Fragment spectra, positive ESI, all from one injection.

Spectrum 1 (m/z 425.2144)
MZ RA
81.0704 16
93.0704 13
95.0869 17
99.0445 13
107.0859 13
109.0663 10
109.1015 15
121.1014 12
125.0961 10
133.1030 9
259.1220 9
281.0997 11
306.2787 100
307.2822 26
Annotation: Fragments with one fitting formula: 121.1014 C9H13+, 109.1015 C8H13+, 107.0859 C8H11+, 99.0445 C5H7O2+, 93.0704 C7H9+, 81.0704 C6H9+. Observed at 5.0 min.

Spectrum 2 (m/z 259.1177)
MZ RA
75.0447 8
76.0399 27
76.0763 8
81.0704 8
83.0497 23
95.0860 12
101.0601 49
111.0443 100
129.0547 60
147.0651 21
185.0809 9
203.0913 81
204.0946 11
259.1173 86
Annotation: Assigned ions: 203.0913 C9H15O5+, 147.0651 C6H11O4+, 129.0547 C6H9O3+, 111.0443 C6H7O2+, 101.0601 C5H9O2+, 83.0497 C5H7O+. Ion formula probably C12H19O6+. Observed at 5.0 min.

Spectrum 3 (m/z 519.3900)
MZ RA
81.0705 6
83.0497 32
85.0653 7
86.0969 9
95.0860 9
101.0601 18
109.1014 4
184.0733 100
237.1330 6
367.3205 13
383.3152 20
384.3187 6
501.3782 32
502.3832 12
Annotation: Fragments with one fitting formula: 101.0601 C5H9O2+, 95.0860 C7H11+, 86.0969 C5H12N+, 85.0653 C5H9O+, 83.0497 C5H7O+, 81.0705 C6H9+. Observed at 5.1 min.

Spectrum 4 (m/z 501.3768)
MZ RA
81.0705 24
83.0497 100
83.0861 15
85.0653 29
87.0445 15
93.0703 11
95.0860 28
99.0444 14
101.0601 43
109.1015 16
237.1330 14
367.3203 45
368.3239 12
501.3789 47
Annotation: Formula candidates: C28H53O7+ (96% of fragment height). Top candidate: [M+H]+ of C28H52O7. Fragments with one fitting formula: 109.1015 C8H13+, 101.0601 C5H9O2+, 95.0860 C7H11+, 87.0445 C4H7O2+, 85.0653 C5H9O+, 83.0861 C6H11+, 83.0497 C5H7O+, 81.0705 C6H9+. Observed at 5.1 min.

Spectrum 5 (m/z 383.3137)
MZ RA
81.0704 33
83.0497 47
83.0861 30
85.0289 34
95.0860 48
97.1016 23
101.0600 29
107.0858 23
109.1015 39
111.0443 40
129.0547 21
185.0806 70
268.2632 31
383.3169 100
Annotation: Fragments with one fitting formula: 111.0443 C6H7O2+, 109.1015 C8H13+, 101.0600 C5H9O2+, 95.0860 C7H11+, 85.0289 C4H5O2+, 83.0861 C6H11+, 83.0497 C5H7O+, 81.0704 C6H9+. Observed at 5.1 min.

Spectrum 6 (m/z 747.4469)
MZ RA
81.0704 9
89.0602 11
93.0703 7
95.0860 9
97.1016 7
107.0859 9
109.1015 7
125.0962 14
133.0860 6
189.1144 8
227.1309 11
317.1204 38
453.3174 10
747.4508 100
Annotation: Fragments with one fitting formula: 109.1015 C8H13+, 107.0859 C8H11+, 97.1016 C7H13+, 95.0860 C7H11+, 93.0703 C7H9+, 89.0602 C4H9O2+, 81.0704 C6H9+. Observed at 5.1 min.

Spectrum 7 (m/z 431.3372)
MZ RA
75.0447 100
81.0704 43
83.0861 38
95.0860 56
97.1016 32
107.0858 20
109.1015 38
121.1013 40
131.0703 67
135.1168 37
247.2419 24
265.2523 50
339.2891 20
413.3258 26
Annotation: [M+H]+ of C24H46O6; a weak lead is Diglyceryl monooleate, CCCCCCCCC=CCCCCCCCC(=O)OCC(O)COCC(O)CO or something close to it. Class: Glycerolipids. Observed at 5.1 min.
Structure candidates for C24H46O6 [M+H]+, most likely first: 0.22 Diglyceryl monooleate, CCCCCCCCC=CCCCCCCCC(=O)OCC(O)COCC(O)CO; 0.04 CCCCCCCCC=CCCCCCCCC(=O)OC(CO)COCC(O)CO; 0.04 [2-(2,3-dihydroxypropoxy)-3-hydroxypropyl] octadec-9-enoate, CCCCCCCCC=CCCCCCCCC(=O)OCC(CO)OCC(O)CO; 0.03 CCCCCCCCC=CCCCCCCCC(=O)OC(O)CCOCCC(O)O; 0.67 none of these

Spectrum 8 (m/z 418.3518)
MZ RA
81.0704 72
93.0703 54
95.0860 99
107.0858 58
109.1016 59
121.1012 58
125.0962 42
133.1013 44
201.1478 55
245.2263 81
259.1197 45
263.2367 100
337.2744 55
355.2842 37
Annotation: Formula candidates: C23H48NO5+ (78% of fragment height). Fragments with one fitting formula: 133.1013 C10H13+, 121.1012 C9H13+, 109.1016 C8H13+, 107.0858 C8H11+, 95.0860 C7H11+, 93.0703 C7H9+, 81.0704 C6H9+. Observed at 5.1 min.

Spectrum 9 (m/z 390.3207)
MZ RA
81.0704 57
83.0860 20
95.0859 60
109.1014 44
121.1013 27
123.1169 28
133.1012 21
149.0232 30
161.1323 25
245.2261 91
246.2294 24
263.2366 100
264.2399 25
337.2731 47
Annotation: Fragments: 263.2366 C18H31O+, 245.2261 C18H29+. Probably MG 18:1;O, C21H40O5, as [M+NH4]+. Observed at 5.1 min.

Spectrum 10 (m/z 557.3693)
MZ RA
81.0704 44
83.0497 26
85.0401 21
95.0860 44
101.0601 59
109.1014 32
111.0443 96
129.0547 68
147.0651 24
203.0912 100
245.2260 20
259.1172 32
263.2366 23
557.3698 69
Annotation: Formula candidates: C30H53O9+ (96% of fragment height); C31H49N4O5+ (100% of fragment height). Top candidate: [M+H]+ of C30H52O9. Assuming C30H53O9+: fragment formulas: 203.0912 C9H15O5+, 129.0547 C6H9O3+, 111.0443 C6H7O2+, 101.0601 C5H9O2+, 95.0860 C7H11+, 81.0704 C6H9+. Observed at 5.1 min.

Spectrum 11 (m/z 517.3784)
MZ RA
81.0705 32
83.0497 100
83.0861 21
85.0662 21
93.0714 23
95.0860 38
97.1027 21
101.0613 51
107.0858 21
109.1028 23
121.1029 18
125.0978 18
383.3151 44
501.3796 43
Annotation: Fragments with one fitting formula: 107.0858 C8H11+, 95.0860 C7H11+, 83.0861 C6H11+, 83.0497 C5H7O+, 81.0705 C6H9+. Observed at 5.1 min.

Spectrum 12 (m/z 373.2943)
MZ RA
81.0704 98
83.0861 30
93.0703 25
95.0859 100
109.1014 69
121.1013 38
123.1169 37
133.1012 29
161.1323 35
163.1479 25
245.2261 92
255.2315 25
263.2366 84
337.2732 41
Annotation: Tentatively the lipid MG 18:1;O (C21H40O5, [M+H]+). Observed at 5.1 min.

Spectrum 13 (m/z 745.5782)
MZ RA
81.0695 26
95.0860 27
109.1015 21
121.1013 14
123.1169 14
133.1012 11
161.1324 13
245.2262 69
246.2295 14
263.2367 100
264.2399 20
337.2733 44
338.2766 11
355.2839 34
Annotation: Fragments with one fitting formula: 161.1324 C12H17+, 133.1012 C10H13+, 123.1169 C9H15+, 121.1013 C9H13+, 109.1015 C8H13+, 95.0860 C7H11+, 81.0695 C6H9+. Observed at 5.1 min.

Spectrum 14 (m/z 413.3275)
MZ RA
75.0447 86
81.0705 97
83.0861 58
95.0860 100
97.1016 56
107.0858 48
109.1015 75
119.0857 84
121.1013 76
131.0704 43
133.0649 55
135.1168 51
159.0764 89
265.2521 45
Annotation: Ion formula probably C24H45O5+. This ion alone may not settle the call. Observed at 5.2 min.

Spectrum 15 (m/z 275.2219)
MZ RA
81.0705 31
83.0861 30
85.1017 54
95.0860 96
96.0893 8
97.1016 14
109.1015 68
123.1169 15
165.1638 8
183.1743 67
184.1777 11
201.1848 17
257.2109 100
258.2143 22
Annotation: Probably MG 12:0, C15H30O4, as [M+H]+. Observed at 5.2 min.

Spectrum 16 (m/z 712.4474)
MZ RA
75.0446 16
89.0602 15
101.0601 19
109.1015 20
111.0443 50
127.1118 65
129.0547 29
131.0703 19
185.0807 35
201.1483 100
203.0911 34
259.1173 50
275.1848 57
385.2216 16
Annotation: Formula candidates: C34H66NO14+ (93% of fragment height). Top candidate: [M+NH4]+ of C34H62O14. Assuming C34H66NO14+: fragments: 275.1848 C14H27O5+, 201.1483 C11H21O3+, 127.1118 C8H15O+. Observed at 5.2 min.

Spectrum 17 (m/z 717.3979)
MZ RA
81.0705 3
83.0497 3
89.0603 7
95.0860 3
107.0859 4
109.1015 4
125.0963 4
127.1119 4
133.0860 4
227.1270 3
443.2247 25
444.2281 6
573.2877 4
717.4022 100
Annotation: Fragments with one fitting formula: 127.1119 C8H15O+, 109.1015 C8H13+, 107.0859 C8H11+, 95.0860 C7H11+, 89.0603 C4H9O2+, 83.0497 C5H7O+, 81.0705 C6H9+. Observed at 5.2 min.

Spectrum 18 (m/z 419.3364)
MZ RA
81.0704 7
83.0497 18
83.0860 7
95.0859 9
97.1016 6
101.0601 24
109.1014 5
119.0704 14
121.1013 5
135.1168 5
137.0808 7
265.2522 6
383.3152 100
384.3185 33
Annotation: [M+H]+ of C23H46O6; a weak lead is CCCCCCC(O)CCCCCCCCCCC(=O)OCC(CO)(CO)CO or something close to it. Observed at 5.2 min.
Structure candidates for C23H46O6 [M+H]+, most likely first: 0.32 CCCCCCC(O)CCCCCCCCCCC(=O)OCC(CO)(CO)CO; 0.68 none of these

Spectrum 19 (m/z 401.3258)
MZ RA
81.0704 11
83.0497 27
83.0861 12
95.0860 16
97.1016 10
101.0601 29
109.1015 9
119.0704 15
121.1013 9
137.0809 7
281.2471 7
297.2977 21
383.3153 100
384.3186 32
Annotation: [M+H]+ of C23H44O5; a weak lead is CCCCCCCCC=CCCCCCCCC(=O)OCC(CO)(CO)CO or something close to it. Observed at 5.2 min.
Structure candidates for C23H44O5 [M+H]+, most likely first: 0.57 CCCCCCCCC=CCCCCCCCC(=O)OCC(CO)(CO)CO; 0.43 none of these

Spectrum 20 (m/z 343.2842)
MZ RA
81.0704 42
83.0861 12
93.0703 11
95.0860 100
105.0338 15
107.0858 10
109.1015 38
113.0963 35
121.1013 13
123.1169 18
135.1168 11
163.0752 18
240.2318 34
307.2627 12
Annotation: Peaks explained: 113.0963 C7H13O+, 109.1015 C8H13+, 95.0860 C7H11+, 81.0704 C6H9+. Tentatively the lipid FA 18:1;O2 ethyl ester (C20H38O4, [M+H]+). Observed at 5.2 min.

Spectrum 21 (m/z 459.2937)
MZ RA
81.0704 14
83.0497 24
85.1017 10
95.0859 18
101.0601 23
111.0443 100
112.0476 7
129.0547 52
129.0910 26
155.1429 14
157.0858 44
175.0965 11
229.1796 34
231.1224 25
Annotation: Ion formula probably C22H44NaO8+. This ion alone may not settle the call. Observed at 5.3 min.

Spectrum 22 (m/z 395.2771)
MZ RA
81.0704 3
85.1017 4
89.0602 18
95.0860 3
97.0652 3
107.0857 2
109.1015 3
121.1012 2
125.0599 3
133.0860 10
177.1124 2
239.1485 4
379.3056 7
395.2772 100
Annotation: Assigned ions: 97.0652 C6H9O+, 95.0860 C7H11+, 85.1017 C6H13+, 81.0704 C6H9+. Ion formula probably C21H40NaO5+. Observed at 5.3 min.

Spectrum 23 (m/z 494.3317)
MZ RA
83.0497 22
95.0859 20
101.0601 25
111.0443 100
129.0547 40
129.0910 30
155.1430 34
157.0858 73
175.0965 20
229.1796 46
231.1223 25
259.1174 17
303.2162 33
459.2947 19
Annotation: Ion formula probably C24H48NO9+. Observed at 5.3 min.

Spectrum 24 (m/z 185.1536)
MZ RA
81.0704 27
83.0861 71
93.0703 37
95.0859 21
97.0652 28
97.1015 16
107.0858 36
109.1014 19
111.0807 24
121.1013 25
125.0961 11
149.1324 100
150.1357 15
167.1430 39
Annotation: Fragment formulas: 167.1430 C11H19O+, 149.1324 C11H17+, 107.0858 C8H11+, 97.0652 C6H9O+, 93.0703 C7H9+, 83.0861 C6H11+. Likely delta-Undecalactone, CCCCCCC1CCCC(=O)O1 or a close isomer (C11H20O2, [M+H]+). Class: Lactones. Observed at 5.3 min.
Structure candidates, most likely first: 0.12 delta-Undecalactone, CCCCCCC1CCCC(=O)O1 as [M+H]+; 0.05 3S-hydroxy-undecanoic acid, CCCCCCCCC(O)CC(=O)O as [M+H-H2O]+; 0.05 gamma-Undecalactone, CCCCCCCC1CCC(=O)O1 as [M+H]+; 0.04 CCCCCCC1(C)CCC(=O)O1 as [M+H]+; 0.74 none of these

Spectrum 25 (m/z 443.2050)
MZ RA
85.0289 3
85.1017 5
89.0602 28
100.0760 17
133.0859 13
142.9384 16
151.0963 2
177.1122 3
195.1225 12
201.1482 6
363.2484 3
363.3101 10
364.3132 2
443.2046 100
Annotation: Fragments with one fitting formula: 100.0760 C5H10NO+, 89.0602 C4H9O2+, 85.1017 C6H13+, 85.0289 C4H5O2+. Observed at 5.3 min.

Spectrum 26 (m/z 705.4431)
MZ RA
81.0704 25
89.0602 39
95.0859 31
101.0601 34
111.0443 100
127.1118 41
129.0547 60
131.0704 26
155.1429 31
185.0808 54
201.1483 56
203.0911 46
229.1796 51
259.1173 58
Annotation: Formula candidates: C36H65O13+ (100% of fragment height). Fragments with one fitting formula: 131.0704 C6H11O3+, 111.0443 C6H7O2+, 101.0601 C5H9O2+, 95.0859 C7H11+, 89.0602 C4H9O2+, 81.0704 C6H9+. Observed at 5.4 min.

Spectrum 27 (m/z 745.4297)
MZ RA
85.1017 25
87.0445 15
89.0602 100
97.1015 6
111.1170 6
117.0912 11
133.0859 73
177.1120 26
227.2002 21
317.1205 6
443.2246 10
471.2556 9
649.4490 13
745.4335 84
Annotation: Formula candidates: C45H61O9+ (89% of fragment height). Fragments with one fitting formula: 117.0912 C6H13O2+, 111.1170 C8H15+, 97.1015 C7H13+, 89.0602 C4H9O2+, 87.0445 C4H7O2+, 85.1017 C6H13+. Observed at 5.4 min.

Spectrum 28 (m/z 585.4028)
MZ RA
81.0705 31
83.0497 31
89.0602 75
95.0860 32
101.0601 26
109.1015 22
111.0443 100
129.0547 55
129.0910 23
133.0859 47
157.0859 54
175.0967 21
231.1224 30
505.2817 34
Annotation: Fragments with one fitting formula: 111.0443 C6H7O2+, 109.1015 C8H13+, 101.0601 C5H9O2+, 95.0860 C7H11+, 89.0602 C4H9O2+, 83.0497 C5H7O+, 81.0705 C6H9+. Observed at 5.4 min.

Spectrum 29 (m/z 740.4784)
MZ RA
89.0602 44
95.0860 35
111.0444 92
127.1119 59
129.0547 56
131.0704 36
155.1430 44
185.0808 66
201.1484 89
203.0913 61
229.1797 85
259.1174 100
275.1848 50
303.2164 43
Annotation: Formula candidates: C36H70NO14+ (100% of fragment height). Top candidate: [M+NH4]+ of C36H66O14. Assuming C36H70NO14+: fragments: 259.1174 C12H19O6+, 111.0444 C6H7O2+. Observed at 5.4 min.

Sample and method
Listed for the study as a whole: Homo sapiens, environmental samples
MS platform: Orbitrap (Q-Exactive)
Preparation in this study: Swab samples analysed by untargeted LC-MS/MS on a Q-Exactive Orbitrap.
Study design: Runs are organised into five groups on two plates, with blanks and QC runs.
Material: swab
